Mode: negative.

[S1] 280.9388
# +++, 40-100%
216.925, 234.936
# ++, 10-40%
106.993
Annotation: Reads as inorganic or metal-containing ion. The spectrum may be mixed. It comes off at 3.7 min. Energy setting: 40.

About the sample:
Organism: Triticum aestivum
Acquired on: Thermo Q Exactive HF-X Orbitrap
Preparation in this study: Grains (100 mg) ground in liquid nitrogen, extracted with 80% methanol, diluted to 53% methanol. Hypersil Gold C18 column, 12-min gradient, Q Exactive HF-X, positive and negative polarity.
Run details: extract: 80% methanol; method: negative polarity, C18; strain: Zhengmai 7698; material: grain; sample source: wheat grains
Project: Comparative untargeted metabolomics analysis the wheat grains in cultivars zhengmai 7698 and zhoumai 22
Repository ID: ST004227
